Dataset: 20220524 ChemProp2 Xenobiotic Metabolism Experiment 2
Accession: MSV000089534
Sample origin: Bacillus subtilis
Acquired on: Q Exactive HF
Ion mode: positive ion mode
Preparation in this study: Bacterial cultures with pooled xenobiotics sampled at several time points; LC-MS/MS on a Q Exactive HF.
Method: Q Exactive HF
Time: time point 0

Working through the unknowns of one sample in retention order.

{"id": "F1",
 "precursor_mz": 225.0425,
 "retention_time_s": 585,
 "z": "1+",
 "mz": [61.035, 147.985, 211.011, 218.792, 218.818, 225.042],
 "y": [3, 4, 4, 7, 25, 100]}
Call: Reads as inorganic or metal-containing ion. (p = 0.65)

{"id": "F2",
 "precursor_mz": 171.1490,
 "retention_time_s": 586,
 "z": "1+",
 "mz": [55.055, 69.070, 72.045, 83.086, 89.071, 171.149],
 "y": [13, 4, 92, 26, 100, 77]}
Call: Likely formula C9H18N2O ([M+H]+, ion C9H19N2O+). (p = 0.90).
Peak formulas, by exact mass: 55.055 C4H7+ | 69.070 C5H9+ | 72.045 C3H6NO+ (loss of C6H13N) | 83.086 C6H11+ (loss of C3H8N2O) | 89.071 C3H9N2O+ (loss of C6H10) | 171.149 C9H19N2O+ (precursor)
Chance of each structure for C9H18N2O [M+H]+: 3-Cyclohexyl-1,1-dimethylurea, CN(C)C(=O)NC1CCCCC1 0.28 | not listed 0.72

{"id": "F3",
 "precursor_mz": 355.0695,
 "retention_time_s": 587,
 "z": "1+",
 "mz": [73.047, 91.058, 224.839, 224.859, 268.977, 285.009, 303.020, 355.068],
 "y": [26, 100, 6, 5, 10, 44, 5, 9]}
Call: Reads as siloxane background ion. (p = 0.95)

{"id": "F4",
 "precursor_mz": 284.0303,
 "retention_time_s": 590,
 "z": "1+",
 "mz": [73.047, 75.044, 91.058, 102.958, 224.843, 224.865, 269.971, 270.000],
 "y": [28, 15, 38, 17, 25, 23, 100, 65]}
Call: Reads as inorganic or metal-containing ion. This scan alone may not settle the call. (p = 0.66)

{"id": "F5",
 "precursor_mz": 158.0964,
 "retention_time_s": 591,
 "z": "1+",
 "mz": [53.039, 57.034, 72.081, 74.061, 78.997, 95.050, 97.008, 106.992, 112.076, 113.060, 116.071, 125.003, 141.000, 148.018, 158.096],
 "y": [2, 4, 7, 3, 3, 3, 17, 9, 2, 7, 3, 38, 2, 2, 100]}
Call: The ion is C11H12N+. Possibly formed in the source.

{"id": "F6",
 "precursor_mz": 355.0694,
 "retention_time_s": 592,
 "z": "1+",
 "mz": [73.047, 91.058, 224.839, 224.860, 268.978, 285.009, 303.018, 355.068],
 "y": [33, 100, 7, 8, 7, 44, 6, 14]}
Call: Reads as siloxane background ion. (p = 0.95)

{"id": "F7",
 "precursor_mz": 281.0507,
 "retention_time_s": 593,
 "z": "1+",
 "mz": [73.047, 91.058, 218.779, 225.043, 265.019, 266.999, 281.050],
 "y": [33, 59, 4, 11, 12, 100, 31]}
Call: Reads as siloxane background ion. (p = 0.95)

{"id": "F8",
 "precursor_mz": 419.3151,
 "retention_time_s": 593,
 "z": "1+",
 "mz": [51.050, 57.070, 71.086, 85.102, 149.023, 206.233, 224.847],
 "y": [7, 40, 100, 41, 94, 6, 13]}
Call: Likely formula C26H42O4 ([M+H]+, ion C26H43O4+). Class: Benzene and substituted derivatives. (p = 0.97).
Peak formulas, by exact mass: 57.070 C4H9+ | 71.086 C5H11+ | 85.102 C6H13+ | 149.023 C8H5O3+
Chance of each structure for C26H42O4 [M+H]+: Diisononyl phthalate, CC(C)CCCCCCOC(=O)c1ccccc1C(=O)OCCCCCCC(C)C 0.30 | Bis(3,5,5-trimethylhexyl) phthalate, CC(CCOC(=O)c1ccccc1C(=O)OCCC(C)CC(C)(C)C)CC(C)(C)C 0.05 | bis(2,4-dimethylheptyl) benzene-1,2-dicarboxylate, CCCC(C)CC(C)COC(=O)c1ccccc1C(=O)OCC(C)CC(C)CCC 0.03 | not listed 0.62

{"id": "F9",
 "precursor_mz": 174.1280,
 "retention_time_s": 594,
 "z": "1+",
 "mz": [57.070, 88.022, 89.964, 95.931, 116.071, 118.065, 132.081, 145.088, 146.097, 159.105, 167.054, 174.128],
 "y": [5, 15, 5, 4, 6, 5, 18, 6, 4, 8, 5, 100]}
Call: Tentatively 2,2,4-Trimethyl-1,2-dihydroquinoline, CC1=CC(C)(C)Nc2ccccc21 (C12H15N, [M+H]+). (p = 0.53).
Peak formulas, by exact mass: 57.070 C4H9+ | 118.065 C8H8N+ (loss of C4H8) | 132.081 C9H10N+ (loss of C3H6) | 145.088 C10H11N+• | 146.097 C10H12N+ (loss of C2H4) | 159.105 C11H13N+• | 174.128 C12H16N+ (precursor)
Chance of each structure for C12H15N [M+H]+: 2,2,4-Trimethyl-1,2-dihydroquinoline, CC1=CC(C)(C)Nc2ccccc21 0.53 | not listed 0.47

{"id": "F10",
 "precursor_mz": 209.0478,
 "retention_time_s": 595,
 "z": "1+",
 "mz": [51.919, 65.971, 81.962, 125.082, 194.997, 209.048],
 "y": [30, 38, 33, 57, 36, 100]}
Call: Reads as inorganic or metal-containing ion. This scan alone may not settle the call. (p = 0.78)

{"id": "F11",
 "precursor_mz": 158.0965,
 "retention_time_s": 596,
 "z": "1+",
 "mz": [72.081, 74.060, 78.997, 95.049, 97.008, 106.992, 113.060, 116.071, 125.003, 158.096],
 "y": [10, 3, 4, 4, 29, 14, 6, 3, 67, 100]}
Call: The ion is C11H12N+. Possibly formed in the source. Much of the strong signal is not assigned to this ion.

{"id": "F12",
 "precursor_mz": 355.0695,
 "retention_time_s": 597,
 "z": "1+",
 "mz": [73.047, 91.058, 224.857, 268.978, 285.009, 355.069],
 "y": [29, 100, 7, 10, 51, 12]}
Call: Reads as siloxane background ion. (p = 0.95)

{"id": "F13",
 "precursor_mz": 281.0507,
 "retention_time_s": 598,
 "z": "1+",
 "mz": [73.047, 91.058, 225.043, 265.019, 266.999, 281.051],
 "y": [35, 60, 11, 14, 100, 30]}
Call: Reads as siloxane background ion. (p = 0.95)

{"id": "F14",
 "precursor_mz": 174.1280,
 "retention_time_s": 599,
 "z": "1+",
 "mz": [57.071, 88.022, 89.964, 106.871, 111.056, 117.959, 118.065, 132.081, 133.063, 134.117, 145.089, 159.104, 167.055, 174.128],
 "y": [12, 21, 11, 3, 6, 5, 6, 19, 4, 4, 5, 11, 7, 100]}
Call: The ion is C12H16N+.

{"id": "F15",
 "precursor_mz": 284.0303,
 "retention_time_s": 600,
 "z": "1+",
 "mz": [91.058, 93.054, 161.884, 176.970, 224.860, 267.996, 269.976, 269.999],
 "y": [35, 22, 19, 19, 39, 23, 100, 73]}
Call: Reads as inorganic or metal-containing ion. This scan alone may not settle the call. (p = 0.64)
